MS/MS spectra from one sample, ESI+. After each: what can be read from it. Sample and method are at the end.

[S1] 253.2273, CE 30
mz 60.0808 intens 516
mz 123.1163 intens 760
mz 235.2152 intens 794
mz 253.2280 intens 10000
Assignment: C15H29N2O+; most likely C15H28N2O as [M+H]+. No structure assigned. Confidence 0.75. The spectrum may be mixed. Elutes at 44 s.
Fragment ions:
60.0808: C3H10N+
123.1163: C9H15+
253.2280: C15H29N2O+ (precursor)

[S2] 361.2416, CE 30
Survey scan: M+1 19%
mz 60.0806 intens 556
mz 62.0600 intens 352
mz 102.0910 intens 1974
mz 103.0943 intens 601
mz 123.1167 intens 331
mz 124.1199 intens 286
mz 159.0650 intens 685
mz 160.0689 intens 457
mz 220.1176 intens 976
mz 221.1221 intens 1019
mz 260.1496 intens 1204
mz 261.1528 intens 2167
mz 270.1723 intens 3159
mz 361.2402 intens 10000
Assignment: Composition C18H34NO6+; not identified further. What was isolated is the M+1 isotope of that ion. Elutes at 43 s.

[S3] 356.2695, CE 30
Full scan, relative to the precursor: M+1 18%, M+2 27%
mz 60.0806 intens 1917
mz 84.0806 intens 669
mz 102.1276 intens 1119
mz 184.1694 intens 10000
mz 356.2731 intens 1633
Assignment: Ranked ion formulas (unconfirmed): C22H34N3O+ 0.88. Top candidate: [M+H]+ of C22H33N3O. Under C22H34N3O+: peaks explained: 184.1694 C11H22NO+, 102.1276 C6H16N+, 84.0806 C5H10N+, 60.0806 C3H10N+. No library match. Elutes at 44 s.

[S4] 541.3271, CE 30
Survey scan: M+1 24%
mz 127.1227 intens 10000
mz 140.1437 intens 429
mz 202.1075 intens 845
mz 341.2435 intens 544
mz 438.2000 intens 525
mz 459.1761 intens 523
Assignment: Ranked ion formulas (unconfirmed): C31H45N2O6+ 0.55. Under C31H45N2O6+: fragment formulas: 341.2435 C18H33N2O4+, 202.1075 C9H16NO4+, 140.1437 C9H18N+, 127.1227 C7H15N2+. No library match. Elutes at 44 s.

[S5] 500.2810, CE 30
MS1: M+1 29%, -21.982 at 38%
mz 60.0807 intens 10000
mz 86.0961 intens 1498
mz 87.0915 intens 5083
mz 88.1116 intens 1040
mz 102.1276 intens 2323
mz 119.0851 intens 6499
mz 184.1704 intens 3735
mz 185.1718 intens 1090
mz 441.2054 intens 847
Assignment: Small ions: 119.0851 C9H11+, 102.1276 C6H16N+, 88.1116 C5H14N+, 87.0915 C4H11N2+, 86.0961 C5H12N+, 60.0807 C3H10N+. No confident formula. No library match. Elutes at 42 s.

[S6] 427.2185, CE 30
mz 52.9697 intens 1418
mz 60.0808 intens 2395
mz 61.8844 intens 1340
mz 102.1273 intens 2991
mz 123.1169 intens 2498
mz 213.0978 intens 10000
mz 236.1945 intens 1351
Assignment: Small ions: 123.1169 C9H15+, 102.1273 C6H16N+, 60.0808 C3H10N+. Ranked ion formulas (unconfirmed): C19H31N4O7+ 0.26. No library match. Elutes at 42 s.

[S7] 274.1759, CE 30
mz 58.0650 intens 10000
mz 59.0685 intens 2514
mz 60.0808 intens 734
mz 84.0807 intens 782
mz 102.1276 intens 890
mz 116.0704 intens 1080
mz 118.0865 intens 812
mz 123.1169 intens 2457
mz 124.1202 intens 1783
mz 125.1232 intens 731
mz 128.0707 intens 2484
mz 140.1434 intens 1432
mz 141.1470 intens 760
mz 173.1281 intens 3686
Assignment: Tentative composition C12H24N3O4+. This scan alone may not settle the call. Confidence 0.79. The spectrum may be mixed. Elutes at 41 s.
Fragment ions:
58.0650: C3H8N+
60.0808: C3H10N+
84.0807: C5H10N+
102.1276: C6H16N+
116.0704: C5H10NO2+
118.0865: C5H12NO2+
123.1169: C9H15+
128.0707: C6H10NO2+
140.1434: C9H18N+
173.1281: C8H17N2O2+

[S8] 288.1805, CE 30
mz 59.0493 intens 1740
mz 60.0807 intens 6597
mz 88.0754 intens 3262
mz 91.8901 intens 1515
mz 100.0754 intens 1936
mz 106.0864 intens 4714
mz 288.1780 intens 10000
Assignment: Ranked ion formulas (unconfirmed): C14H26NO5+ 0.91. Top candidate: [M+H]+ of C14H25NO5. Under C14H26NO5+: fragment formulas: 106.0864 C4H12NO2+, 100.0754 C5H10NO+, 88.0754 C4H10NO+, 60.0807 C3H10N+, 59.0493 C3H7O+. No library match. The spectrum may be mixed. Elutes at 42 s.

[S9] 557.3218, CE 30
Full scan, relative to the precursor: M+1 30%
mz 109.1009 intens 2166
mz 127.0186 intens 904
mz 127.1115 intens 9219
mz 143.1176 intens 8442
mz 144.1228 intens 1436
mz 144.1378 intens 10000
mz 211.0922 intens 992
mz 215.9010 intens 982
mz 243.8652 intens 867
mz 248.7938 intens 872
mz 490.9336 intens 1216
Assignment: Ranked ion formulas (unconfirmed): C31H45N2O7+ 0.73. Under C31H45N2O7+: assigned ions: 211.0922 C6H15N2O6+, 144.1378 C8H18NO+, 143.1176 C7H15N2O+, 127.1115 C8H15O+, 109.1009 C8H13+. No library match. Elutes at 44 s.

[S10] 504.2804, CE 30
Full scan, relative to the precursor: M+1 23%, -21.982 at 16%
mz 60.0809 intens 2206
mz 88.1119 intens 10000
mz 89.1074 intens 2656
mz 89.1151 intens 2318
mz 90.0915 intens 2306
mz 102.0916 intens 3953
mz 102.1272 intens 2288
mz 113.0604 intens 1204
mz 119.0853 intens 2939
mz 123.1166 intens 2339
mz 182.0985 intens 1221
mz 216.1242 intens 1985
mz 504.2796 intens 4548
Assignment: Small ions: 123.1166 C9H15+, 119.0853 C9H11+, 102.1272 C6H16N+, 102.0916 C5H12NO+, 90.0915 C4H12NO+, 89.1074 C4H13N2+, 88.1119 C5H14N+, 60.0809 C3H10N+. No confident formula. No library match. Elutes at 43 s.

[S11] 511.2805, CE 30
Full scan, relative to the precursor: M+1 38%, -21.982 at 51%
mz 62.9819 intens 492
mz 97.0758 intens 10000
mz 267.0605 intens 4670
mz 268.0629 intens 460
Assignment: Small ions: 97.0758 C5H9N2+. No confident formula. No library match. Elutes at 44 s.

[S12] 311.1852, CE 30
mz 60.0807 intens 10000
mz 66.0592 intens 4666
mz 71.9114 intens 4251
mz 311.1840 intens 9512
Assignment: Tentative composition C17H27O5+. This scan alone may not settle the call. The spectrum may be mixed. Elutes at 42 s.

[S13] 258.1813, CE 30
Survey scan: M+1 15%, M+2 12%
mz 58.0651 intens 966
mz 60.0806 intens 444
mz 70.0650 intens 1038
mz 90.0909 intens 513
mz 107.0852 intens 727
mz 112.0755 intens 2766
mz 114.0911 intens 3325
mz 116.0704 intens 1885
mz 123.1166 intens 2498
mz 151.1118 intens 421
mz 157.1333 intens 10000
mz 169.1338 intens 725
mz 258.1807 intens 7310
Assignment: Tentative composition C12H24N3O3+. Confidence 0.77. Elutes at 42 s.
Fragment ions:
58.0651: C3H8N+
60.0806: C3H10N+
70.0650: C4H8N+
90.0909: C4H12NO+
107.0852: C8H11+
112.0755: C6H10NO+
114.0911: C6H12NO+
116.0704: C5H10NO2+
123.1166: C9H15+
151.1118: C10H15O+
157.1333: C8H17N2O+
169.1338: C9H17N2O+
258.1807: C12H24N3O3+ (precursor)

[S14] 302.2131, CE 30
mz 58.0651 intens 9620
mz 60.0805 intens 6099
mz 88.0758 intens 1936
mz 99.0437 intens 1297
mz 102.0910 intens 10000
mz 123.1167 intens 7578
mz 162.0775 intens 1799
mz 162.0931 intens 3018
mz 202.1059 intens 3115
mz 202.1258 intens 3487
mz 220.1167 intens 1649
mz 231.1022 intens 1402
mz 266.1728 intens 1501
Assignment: Tentative composition C16H30NO4+. What was isolated is the M+2 isotope of that ion. Confidence 0.54. The spectrum may be mixed. Elutes at 42 s.

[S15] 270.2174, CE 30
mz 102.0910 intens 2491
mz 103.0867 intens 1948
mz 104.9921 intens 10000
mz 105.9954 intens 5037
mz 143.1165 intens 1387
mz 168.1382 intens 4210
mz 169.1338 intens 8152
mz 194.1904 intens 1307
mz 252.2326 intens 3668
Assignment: Small ions: 168.1382 C10H18NO+, 103.0867 C4H11N2O+, 102.0910 C5H12NO+. No confident formula. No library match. The spectrum may be mixed. Elutes at 44 s.

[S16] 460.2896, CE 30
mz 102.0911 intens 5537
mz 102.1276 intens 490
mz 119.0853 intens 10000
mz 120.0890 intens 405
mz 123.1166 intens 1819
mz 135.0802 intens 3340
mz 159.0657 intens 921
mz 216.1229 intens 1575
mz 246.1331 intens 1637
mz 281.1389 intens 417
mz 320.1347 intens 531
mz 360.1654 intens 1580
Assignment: Small ions: 135.0802 C9H11O+, 123.1166 C9H15+, 119.0853 C9H11+, 102.0911 C5H12NO+. No confident formula. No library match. The spectrum may be mixed. Elutes at 43 s.

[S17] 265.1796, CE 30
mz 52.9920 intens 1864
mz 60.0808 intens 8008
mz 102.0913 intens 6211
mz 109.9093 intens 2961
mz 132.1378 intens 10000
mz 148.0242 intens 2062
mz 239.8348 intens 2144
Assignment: Composition C16H25O3+; not identified further. This scan alone may not settle the call. Much of the strong signal is not assigned to this ion. The spectrum may be mixed. Elutes at 43 s.

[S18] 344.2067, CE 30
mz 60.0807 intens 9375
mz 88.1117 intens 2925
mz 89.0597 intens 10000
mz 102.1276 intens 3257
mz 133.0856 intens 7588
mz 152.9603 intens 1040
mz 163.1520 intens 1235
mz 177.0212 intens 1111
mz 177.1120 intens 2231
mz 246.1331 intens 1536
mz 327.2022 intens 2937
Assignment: Tentative composition C17H30NO6+. Confidence 0.87. The spectrum may be mixed. Elutes at 41 s.
Fragment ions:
60.0807: C3H10N+
88.1117: C5H14N+
89.0597: C4H9O2+
102.1276: C6H16N+
133.0856: C6H13O3+
177.1120: C8H17O4+
246.1331: C11H20NO5+

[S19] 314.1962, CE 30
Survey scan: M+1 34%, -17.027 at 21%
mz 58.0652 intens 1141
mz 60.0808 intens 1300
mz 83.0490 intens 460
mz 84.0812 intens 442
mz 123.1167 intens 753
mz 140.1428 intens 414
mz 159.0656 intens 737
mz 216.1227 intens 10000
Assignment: Tentative composition C16H28NO5+. Confidence 0.90. Elutes at 44 s.
Fragment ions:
58.0652: C3H8N+
60.0808: C3H10N+
83.0490: C5H7O+
84.0812: C5H10N+
123.1167: C9H15+
140.1428: C9H18N+
159.0656: C7H11O4+
216.1227: C10H18NO4+

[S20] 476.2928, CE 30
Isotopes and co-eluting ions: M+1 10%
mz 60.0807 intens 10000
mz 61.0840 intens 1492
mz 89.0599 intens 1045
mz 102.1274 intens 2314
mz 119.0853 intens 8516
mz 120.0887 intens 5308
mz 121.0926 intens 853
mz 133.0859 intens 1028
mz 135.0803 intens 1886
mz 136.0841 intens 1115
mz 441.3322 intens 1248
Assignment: Small ions: 135.0803 C9H11O+, 133.0859 C6H13O3+, 119.0853 C9H11+, 102.1274 C6H16N+, 89.0599 C4H9O2+, 60.0807 C3H10N+. No confident formula. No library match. Elutes at 42 s.

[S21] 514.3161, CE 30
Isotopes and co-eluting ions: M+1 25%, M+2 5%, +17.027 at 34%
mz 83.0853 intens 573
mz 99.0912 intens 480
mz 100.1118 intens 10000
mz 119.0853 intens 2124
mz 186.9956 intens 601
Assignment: Tentative composition C30H44NO6+. This scan alone may not settle the call. Confidence 0.79. Elutes at 44 s.
Fragment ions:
83.0853: C6H11+
100.1118: C6H14N+
119.0853: C9H11+

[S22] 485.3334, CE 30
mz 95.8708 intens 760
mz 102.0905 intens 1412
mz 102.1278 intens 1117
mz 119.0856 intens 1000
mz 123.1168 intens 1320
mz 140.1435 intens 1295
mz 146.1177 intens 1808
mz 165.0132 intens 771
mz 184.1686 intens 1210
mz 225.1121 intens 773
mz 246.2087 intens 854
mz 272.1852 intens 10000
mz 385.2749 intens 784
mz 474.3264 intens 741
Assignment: Small ions: 146.1177 C7H16NO2+, 140.1435 C9H18N+, 123.1168 C9H15+, 119.0856 C9H11+, 102.1278 C6H16N+. Ranked ion formulas (unconfirmed): C24H45N4O6+ 0.40. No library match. Elutes at 42 s.

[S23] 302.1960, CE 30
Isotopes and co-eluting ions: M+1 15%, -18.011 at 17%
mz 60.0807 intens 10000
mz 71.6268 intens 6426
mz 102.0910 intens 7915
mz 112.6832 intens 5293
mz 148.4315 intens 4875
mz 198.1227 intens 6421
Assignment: Composition C15H28NO5+; not identified further. Much of the strong signal is not assigned to this ion. Elutes at 43 s.

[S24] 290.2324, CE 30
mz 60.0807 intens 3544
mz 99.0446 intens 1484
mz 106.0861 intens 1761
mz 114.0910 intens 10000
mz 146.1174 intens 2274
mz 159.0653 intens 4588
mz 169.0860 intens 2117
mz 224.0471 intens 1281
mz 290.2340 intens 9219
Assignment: Ranked ion formulas (unconfirmed): C15H32NO4+ 0.88. Under C15H32NO4+: main product ions: 159.0653 C7H11O4+, 146.1174 C7H16NO2+, 114.0910 C6H12NO+, 106.0861 C4H12NO2+, 99.0446 C5H7O2+, 60.0807 C3H10N+. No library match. The spectrum may be mixed. Elutes at 43 s.

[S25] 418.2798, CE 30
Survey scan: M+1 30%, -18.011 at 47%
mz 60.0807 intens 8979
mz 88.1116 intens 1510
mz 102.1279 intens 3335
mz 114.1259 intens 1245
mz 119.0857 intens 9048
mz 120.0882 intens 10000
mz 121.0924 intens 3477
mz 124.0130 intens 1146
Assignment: Tentative composition C21H40NO7+. This scan alone may not settle the call. Confidence 0.75. Elutes at 43 s.
Fragment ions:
60.0807: C3H10N+
88.1116: C5H14N+
102.1279: C6H16N+
119.0857: C9H11+

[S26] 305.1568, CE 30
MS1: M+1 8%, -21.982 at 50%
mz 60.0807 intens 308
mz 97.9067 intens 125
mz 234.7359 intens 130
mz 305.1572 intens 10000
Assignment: Composition C12H26NaO7+; not identified further. This ion alone may not settle the call. Elutes at 42 s.

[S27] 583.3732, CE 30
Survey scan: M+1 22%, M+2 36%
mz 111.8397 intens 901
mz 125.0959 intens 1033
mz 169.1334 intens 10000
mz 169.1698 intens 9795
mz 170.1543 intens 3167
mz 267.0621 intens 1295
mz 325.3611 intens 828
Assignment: Small ions: 169.1698 C10H21N2+, 169.1334 C9H17N2O+, 125.0959 C8H13O+. No confident formula. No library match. Elutes at 44 s.

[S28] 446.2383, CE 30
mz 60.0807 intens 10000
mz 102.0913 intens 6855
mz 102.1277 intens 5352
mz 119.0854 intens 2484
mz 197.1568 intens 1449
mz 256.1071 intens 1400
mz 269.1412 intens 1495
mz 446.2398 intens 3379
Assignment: Small ions: 119.0854 C9H11+, 102.1277 C6H16N+, 102.0913 C5H12NO+, 60.0807 C3H10N+. No confident formula. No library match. The spectrum may be mixed. Elutes at 42 s.

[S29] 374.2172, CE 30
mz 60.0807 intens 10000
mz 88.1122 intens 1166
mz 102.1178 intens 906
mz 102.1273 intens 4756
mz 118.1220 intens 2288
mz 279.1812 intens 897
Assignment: Tentative composition C18H32NO7+. This scan alone may not settle the call. Confidence 0.83. The spectrum may be mixed. Elutes at 41 s.
Fragment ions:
60.0807: C3H10N+
88.1122: C5H14N+
102.1273: C6H16N+
118.1220: C6H16NO+

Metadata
Organism: Caenorhabditis elegans
Mass spectrometer: Thermo Orbitrap ID-X Tribrid
Study design: Lipidomics of C. elegans comparing wild type, osm-8 null mutants and osm-8; ptr-23 double mutants grown under isotonic conditions. The study asks how skin-expressed osm-8 and ptr-23 alter lysosomal lipids such as BMP.
Genotype: osm-8(dr170) mutant
Material: whole worms (day 1 adults)
Time: day 1 adult
Medium: NGM plates with OP50, 51 mM NaCl
Method: positive mode lipidomics, C18
Project: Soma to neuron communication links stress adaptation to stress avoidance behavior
